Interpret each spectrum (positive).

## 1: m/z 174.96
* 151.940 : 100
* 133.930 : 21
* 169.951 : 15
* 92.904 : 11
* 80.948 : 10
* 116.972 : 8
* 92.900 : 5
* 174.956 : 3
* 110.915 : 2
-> Reads as inorganic or metal-containing ion. (p = 0.80). RT 37 s.

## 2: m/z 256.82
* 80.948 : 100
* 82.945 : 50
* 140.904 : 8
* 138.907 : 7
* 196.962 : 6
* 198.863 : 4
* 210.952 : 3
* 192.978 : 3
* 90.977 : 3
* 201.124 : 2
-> Reads as inorganic or metal-containing ion. (p = 0.80). RT 39 s.

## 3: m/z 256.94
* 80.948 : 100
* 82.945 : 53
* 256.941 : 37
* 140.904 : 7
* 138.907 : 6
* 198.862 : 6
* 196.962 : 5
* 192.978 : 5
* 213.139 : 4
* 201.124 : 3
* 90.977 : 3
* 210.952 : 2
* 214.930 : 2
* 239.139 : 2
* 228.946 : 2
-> Reads as inorganic or metal-containing ion. (p = 0.80). RT 39 s.

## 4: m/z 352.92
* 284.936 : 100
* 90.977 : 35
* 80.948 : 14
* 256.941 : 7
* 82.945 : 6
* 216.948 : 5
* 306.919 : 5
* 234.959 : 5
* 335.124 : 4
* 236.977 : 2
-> Reads as inorganic or metal-containing ion. (p = 0.80). RT 39 s.

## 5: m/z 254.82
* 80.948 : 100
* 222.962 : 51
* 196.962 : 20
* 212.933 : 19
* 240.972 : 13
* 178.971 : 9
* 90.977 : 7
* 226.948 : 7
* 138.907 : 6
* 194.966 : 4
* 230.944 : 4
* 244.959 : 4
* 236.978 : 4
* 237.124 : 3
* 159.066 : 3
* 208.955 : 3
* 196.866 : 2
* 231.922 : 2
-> Reads as inorganic or metal-containing ion. (p = 0.80). RT 40 s.

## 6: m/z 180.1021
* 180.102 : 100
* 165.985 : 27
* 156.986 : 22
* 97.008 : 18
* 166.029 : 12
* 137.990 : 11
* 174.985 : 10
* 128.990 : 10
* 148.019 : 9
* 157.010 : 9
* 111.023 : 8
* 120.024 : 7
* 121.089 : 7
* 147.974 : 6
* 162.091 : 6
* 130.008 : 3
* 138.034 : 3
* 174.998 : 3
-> No formula scored well. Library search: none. RT 42 s.

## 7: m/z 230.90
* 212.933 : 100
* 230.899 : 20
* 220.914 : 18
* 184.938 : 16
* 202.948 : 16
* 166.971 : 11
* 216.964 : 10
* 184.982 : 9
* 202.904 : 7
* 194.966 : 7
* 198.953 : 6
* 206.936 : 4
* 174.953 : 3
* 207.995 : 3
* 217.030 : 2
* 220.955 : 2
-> Reads as inorganic or metal-containing ion. (p = 0.80). RT 43 s.

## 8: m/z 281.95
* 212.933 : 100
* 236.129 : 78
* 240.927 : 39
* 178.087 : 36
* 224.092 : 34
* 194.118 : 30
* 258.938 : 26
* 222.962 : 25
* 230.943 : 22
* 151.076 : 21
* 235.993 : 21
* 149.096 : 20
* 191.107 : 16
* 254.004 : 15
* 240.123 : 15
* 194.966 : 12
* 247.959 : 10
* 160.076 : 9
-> No formula scored well. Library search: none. RT 44 s.

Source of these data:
Study organism: Pseudonitzschia
Mass spectrometer: Q-Exactive
Material: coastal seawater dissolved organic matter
Setting: coastal seawater site
Extract: unfiltered
Dataset: Pseudonitzschia Metabolomes
